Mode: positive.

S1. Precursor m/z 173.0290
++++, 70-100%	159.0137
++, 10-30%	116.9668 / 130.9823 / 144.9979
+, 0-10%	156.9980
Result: Reads as magnesium adduct ion (MgC4H6N4ONa+). This scan alone may not settle the call.

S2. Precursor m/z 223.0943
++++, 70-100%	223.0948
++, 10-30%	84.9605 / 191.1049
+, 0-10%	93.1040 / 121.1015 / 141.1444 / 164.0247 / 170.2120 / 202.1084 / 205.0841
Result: Best ion formula, uncertain: C10H16NaO4+.

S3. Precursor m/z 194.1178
++++, 70-100%	194.1182 [C11H16NO2+ (precursor)]
+++, 30-70%	135.0446 [C8H7O2+]
++, 10-30%	58.0661 [C3H8N+] / 84.9605
+, 0-10%	102.9709 / 107.0498 [C7H7O+]
Result: [M]+ of C11H16NO2; best candidate, uncertain: (4-carboxyphenyl)methyl-trimethylazanium, C[N+](C)(C)Cc1ccc(C(=O)O)cc1.
Ranked candidates for C11H16NO2 [M]+: (4-carboxyphenyl)methyl-trimethylazanium, C[N+](C)(C)Cc1ccc(C(=O)O)cc1 0.53 | (3-carboxyphenyl)methyl-trimethylazanium, C[N+](C)(C)Cc1cccc(C(=O)O)c1 0.05 | none of these 0.42

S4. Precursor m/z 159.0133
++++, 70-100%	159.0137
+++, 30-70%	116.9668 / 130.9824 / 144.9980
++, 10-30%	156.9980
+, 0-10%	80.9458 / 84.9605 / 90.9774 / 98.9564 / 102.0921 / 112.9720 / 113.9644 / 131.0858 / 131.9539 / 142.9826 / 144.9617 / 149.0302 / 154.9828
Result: Reads as inorganic or metal-containing ion.

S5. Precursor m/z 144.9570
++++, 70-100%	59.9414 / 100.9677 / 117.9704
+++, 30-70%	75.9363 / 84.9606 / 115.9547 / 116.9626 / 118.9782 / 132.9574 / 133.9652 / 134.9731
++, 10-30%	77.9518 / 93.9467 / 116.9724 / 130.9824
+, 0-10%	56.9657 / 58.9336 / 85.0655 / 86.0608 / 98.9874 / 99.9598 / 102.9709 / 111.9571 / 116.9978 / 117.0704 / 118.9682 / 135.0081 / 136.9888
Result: Reads as inorganic or metal-containing ion.

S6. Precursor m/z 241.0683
++++, 70-100%	181.0478 [C7H10NaO4+] / 241.0689 [C9H14NaO6+ (precursor)]
++, 10-30%	84.9605 / 159.0655 [C7H11O4+]
+, 0-10%	71.0498 [C4H7O+] / 82.0806 / 83.0113 [C2H4NaO2+] / 100.1363 / 122.0619 / 137.1445 / 209.1158 / 218.8695
Result: [M+Na]+ of C9H14O6, probably triacetin, CC(=O)OCC(COC(C)=O)OC(C)=O. Class: Glycerolipids.
Ranked candidates for C9H14O6 [M+Na]+: triacetin, CC(=O)OCC(COC(C)=O)OC(C)=O 0.87 | none of these 0.13

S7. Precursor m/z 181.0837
++++, 70-100%	123.0422 [C5H8NaO2+]
+++, 30-70%	181.0841 [C8H14NaO3+ (precursor)]
++, 10-30%	84.9606 / 159.0137
+, 0-10%	123.0812 [C8H11O+] / 149.0240 / 158.0176 / 163.0760
Result: Best ion formula, uncertain: C8H14NaO3+.
Ranked candidates for C8H14O3 [M+Na]+: 1-hydroxypropyl 2-methylbut-2-enoate, CC=C(C)C(=O)OC(O)CC 0.27 | 4-hydroxy-4-methylheptane-2,6-dione, CC(=O)CC(C)(O)CC(C)=O 0.09 | 1-hydroxypropyl 3-methylbut-2-enoate, CCC(O)OC(=O)C=C(C)C 0.07 | 6-hydroxy-6-methylheptane-2,4-dione, CC(=O)CC(=O)CC(C)(C)O 0.06 | none of these 0.51

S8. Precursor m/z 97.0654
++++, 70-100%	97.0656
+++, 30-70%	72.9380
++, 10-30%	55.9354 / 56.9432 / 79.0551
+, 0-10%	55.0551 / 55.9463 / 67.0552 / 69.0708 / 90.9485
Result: Losses from the precursor: H2O to 79.0551, CO to 69.0708. Small ions: 79.0551 C6H7+, 69.0708 C5H9+, 67.0552 C5H7+.

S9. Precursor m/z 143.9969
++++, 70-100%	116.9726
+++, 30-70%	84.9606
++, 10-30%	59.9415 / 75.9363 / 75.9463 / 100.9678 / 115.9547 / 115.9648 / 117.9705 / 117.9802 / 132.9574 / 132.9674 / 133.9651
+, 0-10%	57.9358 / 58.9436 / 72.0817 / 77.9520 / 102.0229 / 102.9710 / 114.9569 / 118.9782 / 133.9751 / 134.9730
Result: Reads as inorganic or metal-containing ion.

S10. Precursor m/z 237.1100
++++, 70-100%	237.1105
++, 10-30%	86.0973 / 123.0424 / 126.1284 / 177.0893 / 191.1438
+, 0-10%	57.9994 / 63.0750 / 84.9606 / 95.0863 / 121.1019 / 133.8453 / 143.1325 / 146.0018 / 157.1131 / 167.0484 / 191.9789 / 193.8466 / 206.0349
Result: Losses from the precursor: C2H4O2 to 177.0893. Small ions: 121.1019 C9H13+, 95.0863 C7H11+, 86.0973 C5H12N+. Often a marker: 86.0973 (leucine or isoleucine immonium); isomers are possible.

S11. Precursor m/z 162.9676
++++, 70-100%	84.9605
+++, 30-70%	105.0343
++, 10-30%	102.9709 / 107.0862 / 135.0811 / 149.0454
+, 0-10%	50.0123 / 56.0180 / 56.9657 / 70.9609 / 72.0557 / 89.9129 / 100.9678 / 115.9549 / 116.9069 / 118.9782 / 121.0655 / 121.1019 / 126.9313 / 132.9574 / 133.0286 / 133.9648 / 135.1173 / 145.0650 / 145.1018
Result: Unknown.

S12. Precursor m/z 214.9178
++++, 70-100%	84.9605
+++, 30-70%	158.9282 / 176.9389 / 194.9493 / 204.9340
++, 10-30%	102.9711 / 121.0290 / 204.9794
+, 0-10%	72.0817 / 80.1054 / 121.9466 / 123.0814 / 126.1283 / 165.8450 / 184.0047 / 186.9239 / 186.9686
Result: Reads as inorganic or metal-containing ion.

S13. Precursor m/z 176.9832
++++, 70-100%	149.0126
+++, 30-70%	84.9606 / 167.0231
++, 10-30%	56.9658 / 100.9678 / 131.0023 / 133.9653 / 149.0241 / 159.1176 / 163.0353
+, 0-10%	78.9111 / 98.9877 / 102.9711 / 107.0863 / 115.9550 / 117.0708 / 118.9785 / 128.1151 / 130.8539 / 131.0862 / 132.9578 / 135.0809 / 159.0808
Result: No annotation.

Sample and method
Acquired on: Q Exactive
Study design: Chemical standards were run on a Q Exactive to build reference MS/MS spectra for the GNPS library using the MSMS-Chooser workflow. Each run is a well of a plate holding one or more standards; no experimental groups are compared.
Run type: standard
Material: chemical standards for GNPS library
Data set: MSMS-Chooser - GNPS00007
